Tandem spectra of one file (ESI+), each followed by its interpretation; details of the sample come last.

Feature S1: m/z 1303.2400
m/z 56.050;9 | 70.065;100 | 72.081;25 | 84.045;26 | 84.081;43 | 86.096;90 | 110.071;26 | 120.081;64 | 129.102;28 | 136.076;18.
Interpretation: By mass alone: 136.076 C8H10NO+, 129.102 C6H13N2O+, 120.081 C8H10N+, 110.071 C5H8N3+, 86.096 C5H12N+, 84.081 C5H10N+, 84.045 C4H6NO+, 72.081 C4H10N+, 70.065 C4H8N+, 56.050 C3H6N+. No formula scored well. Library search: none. tR 4.7 min.

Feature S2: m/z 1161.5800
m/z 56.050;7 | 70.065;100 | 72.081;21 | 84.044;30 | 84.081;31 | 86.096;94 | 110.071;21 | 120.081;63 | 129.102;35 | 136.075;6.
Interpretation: By mass alone: 136.075 C8H10NO+, 129.102 C6H13N2O+, 120.081 C8H10N+, 110.071 C5H8N3+, 86.096 C5H12N+, 84.081 C5H10N+, 84.044 C4H6NO+, 72.081 C4H10N+, 70.065 C4H8N+, 56.050 C3H6N+. No formula scored well. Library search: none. tR 4.8 min.

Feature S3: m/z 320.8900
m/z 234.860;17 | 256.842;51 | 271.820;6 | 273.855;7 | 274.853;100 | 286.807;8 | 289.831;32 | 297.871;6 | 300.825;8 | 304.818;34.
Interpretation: Reads as inorganic or metal-containing ion. tR 11.9 min.

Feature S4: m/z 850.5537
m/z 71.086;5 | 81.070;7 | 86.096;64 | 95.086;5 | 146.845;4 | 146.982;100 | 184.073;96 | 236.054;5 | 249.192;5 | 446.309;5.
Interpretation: By mass alone: 95.086 C7H11+, 86.096 C5H12N+, 81.070 C6H9+. No formula scored well. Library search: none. tR 8.4 min.

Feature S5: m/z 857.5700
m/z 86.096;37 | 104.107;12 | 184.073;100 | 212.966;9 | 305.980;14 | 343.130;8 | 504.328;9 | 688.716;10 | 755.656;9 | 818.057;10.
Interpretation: By mass alone: 104.107 C5H14NO+, 86.096 C5H12N+. No formula scored well. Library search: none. tR 8.6 min.

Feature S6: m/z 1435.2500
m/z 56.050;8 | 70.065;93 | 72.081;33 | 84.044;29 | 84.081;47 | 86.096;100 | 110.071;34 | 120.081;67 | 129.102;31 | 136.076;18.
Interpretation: By mass alone: 136.076 C8H10NO+, 129.102 C6H13N2O+, 120.081 C8H10N+, 110.071 C5H8N3+, 86.096 C5H12N+, 84.081 C5H10N+, 84.044 C4H6NO+, 72.081 C4H10N+, 70.065 C4H8N+, 56.050 C3H6N+. No formula scored well. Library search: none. tR 4.7 min.

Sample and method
Source: Mus musculus
MS platform: Q Exactive
Preparation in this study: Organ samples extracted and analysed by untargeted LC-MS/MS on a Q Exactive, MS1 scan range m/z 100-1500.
Sex: female
Material: trachea
Data set: ABX 3D Mouse Plates 22-28
